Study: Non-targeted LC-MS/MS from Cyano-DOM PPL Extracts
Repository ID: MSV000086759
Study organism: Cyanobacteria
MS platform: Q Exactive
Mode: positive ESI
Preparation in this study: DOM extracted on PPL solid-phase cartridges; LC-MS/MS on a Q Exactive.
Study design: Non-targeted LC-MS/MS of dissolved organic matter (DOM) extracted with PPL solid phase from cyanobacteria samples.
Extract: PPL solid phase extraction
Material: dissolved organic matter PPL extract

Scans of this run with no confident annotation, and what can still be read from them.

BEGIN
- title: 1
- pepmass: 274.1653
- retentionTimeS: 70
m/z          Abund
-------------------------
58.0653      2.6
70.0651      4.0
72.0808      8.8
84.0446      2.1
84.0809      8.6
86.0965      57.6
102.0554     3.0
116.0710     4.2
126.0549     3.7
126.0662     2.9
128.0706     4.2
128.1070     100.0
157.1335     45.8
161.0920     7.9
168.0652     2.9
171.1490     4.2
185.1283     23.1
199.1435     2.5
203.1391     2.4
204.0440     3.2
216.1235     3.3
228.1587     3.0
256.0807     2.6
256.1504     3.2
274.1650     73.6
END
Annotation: Best ion formula, uncertain: C13H24NO5+. Confidence 0.65.
Assigned peaks: 72.0808 C4H10N+ | 84.0809 C5H10N+ | 86.0965 C5H12N+ | 116.0710 C5H10NO2+ | 128.0706 C6H10NO2+ | 128.1070 C7H14NO+ | 274.1650 C13H24NO5+ (precursor)

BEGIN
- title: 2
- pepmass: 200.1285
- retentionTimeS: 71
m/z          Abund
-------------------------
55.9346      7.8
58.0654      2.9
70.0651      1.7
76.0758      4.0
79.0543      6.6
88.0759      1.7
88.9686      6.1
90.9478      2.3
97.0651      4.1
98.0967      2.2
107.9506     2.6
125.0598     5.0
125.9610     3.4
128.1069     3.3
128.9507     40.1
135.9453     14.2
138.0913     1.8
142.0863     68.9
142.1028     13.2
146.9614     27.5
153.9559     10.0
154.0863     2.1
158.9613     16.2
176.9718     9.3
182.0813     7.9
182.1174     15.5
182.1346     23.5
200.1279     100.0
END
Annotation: Ion C10H18NO3+, likely [M+H]+ of C10H17NO3; structure open.

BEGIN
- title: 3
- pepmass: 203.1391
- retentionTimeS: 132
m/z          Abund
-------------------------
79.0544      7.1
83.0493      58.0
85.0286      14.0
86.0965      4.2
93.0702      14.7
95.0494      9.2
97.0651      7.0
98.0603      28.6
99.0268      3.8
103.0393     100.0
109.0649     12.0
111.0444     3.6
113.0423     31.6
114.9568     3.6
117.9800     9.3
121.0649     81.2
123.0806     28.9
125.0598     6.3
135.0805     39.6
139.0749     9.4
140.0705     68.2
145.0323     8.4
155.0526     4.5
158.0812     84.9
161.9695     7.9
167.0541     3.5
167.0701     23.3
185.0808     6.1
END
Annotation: Ion C9H19N2O3+, likely [M+NH4]+ of C9H15NO3; structure open. Confidence 0.78.
Assigned peaks: 79.0544 C6H7+ | 83.0493 C5H7O+ | 85.0286 C4H5O2+ | 86.0965 C5H12N+ | 93.0702 C7H9+ | 95.0494 C6H7O+ | 97.0651 C6H9O+ | 98.0603 C5H8NO+ | 103.0393 C4H7O3+ | 109.0649 C7H9O+ (loss of C2H10N2O2) | 121.0649 C8H9O+ (loss of CH10N2O2) | 123.0806 C8H11O+ (loss of CH8N2O2) | 125.0598 C7H9O2+ (loss of C2H10N2O) | 139.0749 C8H11O2+ (loss of CH8N2O) | 140.0705 C7H10NO2+ (loss of C2H9NO) | 158.0812 C7H12NO3+ (loss of C2H7N)

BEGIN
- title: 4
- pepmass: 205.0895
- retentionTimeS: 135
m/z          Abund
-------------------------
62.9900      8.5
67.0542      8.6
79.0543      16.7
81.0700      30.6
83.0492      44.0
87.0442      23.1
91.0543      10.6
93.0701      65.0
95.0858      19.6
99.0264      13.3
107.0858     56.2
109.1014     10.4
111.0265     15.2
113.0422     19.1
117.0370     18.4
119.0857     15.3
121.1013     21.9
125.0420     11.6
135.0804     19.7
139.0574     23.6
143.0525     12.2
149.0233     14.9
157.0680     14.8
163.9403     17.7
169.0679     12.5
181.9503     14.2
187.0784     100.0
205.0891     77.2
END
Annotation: Ion C9H17O3S+, likely [M+H]+ of C9H16O3S; structure open. Confidence 0.82.
Assigned peaks: 62.9900 CH3OS+ | 67.0542 C5H7+ | 79.0543 C6H7+ | 81.0700 C6H9+ | 83.0492 C5H7O+ | 87.0442 C4H7O2+ | 91.0543 C7H7+ | 93.0701 C7H9+ | 95.0858 C7H11+ | 99.0264 C5H7S+ | 107.0858 C8H11+ (loss of CH6O3S) | 109.1014 C8H13+ (loss of CH4O3S) | 111.0265 C6H7S+ (loss of C3H10O3) | 113.0422 C6H9S+ (loss of C3H8O3) | 117.0370 C5H9OS+ (loss of C4H8O2) | 119.0857 C9H11+ (loss of H6O3S) | 121.1013 C9H13+ (loss of H4O3S) | 125.0420 C7H9S+ (loss of C2H8O3) | 135.0804 C9H11O+ (loss of H6O2S) | 139.0574 C8H11S+ (loss of CH6O3) | 143.0525 C7H11OS+ (loss of C2H6O2) | 157.0680 C8H13OS+ (loss of CH4O2) | 169.0679 C9H13OS+ (loss of 2 H2O) | 187.0784 C9H15O2S+ (loss of H2O) | 205.0891 C9H17O3S+ (precursor)

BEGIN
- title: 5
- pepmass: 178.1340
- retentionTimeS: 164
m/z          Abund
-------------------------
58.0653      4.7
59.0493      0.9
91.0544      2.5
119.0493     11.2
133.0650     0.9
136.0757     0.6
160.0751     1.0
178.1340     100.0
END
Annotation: Best ion formula, uncertain: C10H16N3+. This scan alone may not settle the call.

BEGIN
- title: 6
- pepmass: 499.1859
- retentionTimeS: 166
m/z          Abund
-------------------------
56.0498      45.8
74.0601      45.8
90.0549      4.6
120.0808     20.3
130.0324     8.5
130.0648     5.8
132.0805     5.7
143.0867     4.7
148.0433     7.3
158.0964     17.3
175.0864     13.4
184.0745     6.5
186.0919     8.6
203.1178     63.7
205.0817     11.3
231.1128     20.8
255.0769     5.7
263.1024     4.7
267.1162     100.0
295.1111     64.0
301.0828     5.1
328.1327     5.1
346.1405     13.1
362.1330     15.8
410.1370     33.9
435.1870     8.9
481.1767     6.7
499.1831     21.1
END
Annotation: By mass alone: 158.0964 C11H12N+, 132.0805 C9H10N+, 130.0648 C9H8N+, 120.0808 C8H10N+, 74.0601 C3H8NO+, 56.0498 C3H6N+. Tentative formulas, best first: C21H31N4O8S+ 0.16. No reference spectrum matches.

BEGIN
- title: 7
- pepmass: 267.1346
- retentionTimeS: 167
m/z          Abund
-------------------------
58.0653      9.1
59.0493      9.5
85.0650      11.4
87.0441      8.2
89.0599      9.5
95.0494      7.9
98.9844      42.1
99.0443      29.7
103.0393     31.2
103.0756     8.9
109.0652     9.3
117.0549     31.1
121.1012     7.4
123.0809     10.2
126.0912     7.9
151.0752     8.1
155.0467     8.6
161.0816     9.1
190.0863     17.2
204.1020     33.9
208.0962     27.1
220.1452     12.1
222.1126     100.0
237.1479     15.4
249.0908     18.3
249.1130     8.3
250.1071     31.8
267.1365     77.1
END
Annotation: Mass differences fit NH3 to 250.1071, CH3NO to 222.1126. By mass alone: 123.0809 C8H11O+, 121.1012 C9H13+, 117.0549 C5H9O3+, 109.0652 C7H9O+, 103.0756 C5H11O2+, 103.0393 C4H7O3+, 99.0443 C5H7O2+, 95.0494 C6H7O+, 89.0599 C4H9O2+, 87.0441 C4H7O2+, 85.0650 C5H9O+, 59.0493 C3H7O+, 58.0653 C3H8N+. No confident formula. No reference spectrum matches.

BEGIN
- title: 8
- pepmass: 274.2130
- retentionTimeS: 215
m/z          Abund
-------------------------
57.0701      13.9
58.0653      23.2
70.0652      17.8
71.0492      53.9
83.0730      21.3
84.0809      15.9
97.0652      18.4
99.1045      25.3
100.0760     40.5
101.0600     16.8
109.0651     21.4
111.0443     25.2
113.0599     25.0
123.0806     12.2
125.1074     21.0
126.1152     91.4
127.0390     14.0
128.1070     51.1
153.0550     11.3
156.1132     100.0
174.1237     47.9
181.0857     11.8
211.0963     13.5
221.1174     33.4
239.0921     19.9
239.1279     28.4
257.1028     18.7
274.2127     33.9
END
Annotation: By mass alone: 174.1237 C7H16N3O2+, 156.1132 C7H14N3O+, 128.1070 C7H14NO+, 125.1074 C7H13N2+, 123.0806 C8H11O+, 113.0599 C6H9O2+, 109.0651 C7H9O+, 101.0600 C5H9O2+, 100.0760 C5H10NO+, 97.0652 C6H9O+, 84.0809 C5H10N+, 71.0492 C4H7O+, 70.0652 C4H8N+, 58.0653 C3H8N+, 57.0701 C4H9+. Tentative formulas, best first: C13H28N3O3+ 0.32. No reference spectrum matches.

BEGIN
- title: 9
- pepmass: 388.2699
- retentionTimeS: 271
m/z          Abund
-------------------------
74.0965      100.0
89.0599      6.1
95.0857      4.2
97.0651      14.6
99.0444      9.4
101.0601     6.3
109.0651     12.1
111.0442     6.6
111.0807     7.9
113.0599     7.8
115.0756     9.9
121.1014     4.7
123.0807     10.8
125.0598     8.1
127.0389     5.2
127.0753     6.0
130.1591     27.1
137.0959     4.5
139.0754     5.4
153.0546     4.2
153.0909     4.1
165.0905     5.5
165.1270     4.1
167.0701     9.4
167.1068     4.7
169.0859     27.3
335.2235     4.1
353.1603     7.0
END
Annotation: Best ion formula, uncertain: C20H38NO6+. The call may need more than this one scan. Confidence 0.56.
Assigned peaks: 89.0599 C4H9O2+ | 95.0857 C7H11+ | 97.0651 C6H9O+ | 99.0444 C5H7O2+ | 101.0601 C5H9O2+ | 109.0651 C7H9O+ | 111.0442 C6H7O2+ | 111.0807 C7H11O+ | 113.0599 C6H9O2+ | 115.0756 C6H11O2+ | 121.1014 C9H13+ | 123.0807 C8H11O+ | 125.0598 C7H9O2+ | 127.0389 C6H7O3+ | 127.0753 C7H11O2+ | 137.0959 C9H13O+ | 139.0754 C8H11O2+ | 153.0546 C8H9O3+ | 153.0909 C9H13O2+ | 165.0905 C10H13O2+ | 165.1270 C11H17O+ | 167.0701 C9H11O3+ | 167.1068 C10H15O2+ | 169.0859 C9H13O3+ | 335.2235 C20H31O4+ (loss of 2 H2O + NH3)

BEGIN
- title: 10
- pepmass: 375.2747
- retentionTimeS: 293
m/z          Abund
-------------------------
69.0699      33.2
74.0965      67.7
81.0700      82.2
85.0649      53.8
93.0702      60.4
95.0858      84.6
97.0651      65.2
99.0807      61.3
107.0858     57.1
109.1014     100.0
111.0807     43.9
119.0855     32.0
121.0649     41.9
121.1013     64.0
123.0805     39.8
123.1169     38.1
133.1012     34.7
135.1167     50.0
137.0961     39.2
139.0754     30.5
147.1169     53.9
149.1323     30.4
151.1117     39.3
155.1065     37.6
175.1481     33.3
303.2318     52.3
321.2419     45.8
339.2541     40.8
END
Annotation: Best ion formula, uncertain: C20H39O6+. Confidence 0.85.
Assigned peaks: 69.0699 C5H9+ | 81.0700 C6H9+ | 85.0649 C5H9O+ | 93.0702 C7H9+ | 95.0858 C7H11+ | 97.0651 C6H9O+ | 99.0807 C6H11O+ | 107.0858 C8H11+ | 109.1014 C8H13+ | 111.0807 C7H11O+ | 119.0855 C9H11+ | 121.0649 C8H9O+ | 121.1013 C9H13+ | 123.0805 C8H11O+ | 123.1169 C9H15+ | 133.1012 C10H13+ | 135.1167 C10H15+ | 137.0961 C9H13O+ | 139.0754 C8H11O2+ | 147.1169 C11H15+ | 149.1323 C11H17+ | 151.1117 C10H15O+ | 155.1065 C9H15O2+ | 175.1481 C13H19+ | 303.2318 C20H31O2+ (loss of H8O4) | 321.2419 C20H33O3+ (loss of 3 H2O) | 339.2541 C20H35O4+ (loss of 2 H2O)

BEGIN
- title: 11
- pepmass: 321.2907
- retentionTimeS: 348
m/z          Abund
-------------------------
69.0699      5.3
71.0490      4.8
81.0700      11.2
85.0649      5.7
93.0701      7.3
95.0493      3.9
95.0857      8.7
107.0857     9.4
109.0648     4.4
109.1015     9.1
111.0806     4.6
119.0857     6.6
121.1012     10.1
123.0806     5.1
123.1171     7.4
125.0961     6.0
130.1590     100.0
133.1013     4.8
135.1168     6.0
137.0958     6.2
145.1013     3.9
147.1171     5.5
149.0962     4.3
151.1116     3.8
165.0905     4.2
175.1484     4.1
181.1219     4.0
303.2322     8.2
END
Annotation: Best ion formula, uncertain: C20H37N2O+. The call may need more than this one scan. Confidence 0.52.
Assigned peaks: 69.0699 C5H9+ | 71.0490 C4H7O+ | 81.0700 C6H9+ | 85.0649 C5H9O+ | 93.0701 C7H9+ | 95.0857 C7H11+ | 107.0857 C8H11+ | 109.0648 C7H9O+ | 109.1015 C8H13+ | 111.0806 C7H11O+ | 119.0857 C9H11+ | 121.1012 C9H13+ | 123.0806 C8H11O+ | 123.1171 C9H15+ | 125.0961 C8H13O+ | 130.1590 C8H20N+ | 133.1013 C10H13+ | 135.1168 C10H15+ | 137.0958 C9H13O+ | 147.1171 C11H15+ | 149.0962 C10H13O+ | 175.1484 C13H19+

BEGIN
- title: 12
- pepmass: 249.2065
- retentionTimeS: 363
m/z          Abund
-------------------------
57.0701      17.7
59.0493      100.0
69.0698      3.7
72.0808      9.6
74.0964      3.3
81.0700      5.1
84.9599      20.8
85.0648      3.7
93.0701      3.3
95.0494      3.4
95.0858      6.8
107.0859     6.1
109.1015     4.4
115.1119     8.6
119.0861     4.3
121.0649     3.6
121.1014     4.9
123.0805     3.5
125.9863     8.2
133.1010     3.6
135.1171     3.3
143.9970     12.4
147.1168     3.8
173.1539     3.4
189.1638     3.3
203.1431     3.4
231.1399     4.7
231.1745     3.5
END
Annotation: Ion C13H29O4+, likely [M+H]+ of C13H28O4; structure open. Likely class: Organooxygen compounds. Confidence 0.88.
Chance of each structure for C13H28O4 [M+H]+: 0.18 Tripropylene glycol butyl ether, CCCCOC(CC)OC(C)COC(O)CC | 0.07 3-[3-(3-butoxypropoxy)propoxy]propan-1-ol, CCCCOCCCOCCCOCCCO | 0.05 CC(C)(C)OCCCOCCCOCCCO | 0.04 Tri(propylene glycol) butyl ether, CCCCOCC(C)OCC(C)OCC(C)O | 0.03 1-[1-(1-butoxypropan-2-yloxy)propan-2-yloxy]propan-1-ol, CCCCOCC(C)OCC(C)OC(O)CC | 0.63 none of these
Assigned peaks: 57.0701 C4H9+ | 59.0493 C3H7O+ | 81.0700 C6H9+ | 95.0858 C7H11+ | 107.0859 C8H11+ | 109.1015 C8H13+ | 115.1119 C7H15O+ | 119.0861 C9H11+ | 121.1014 C9H13+
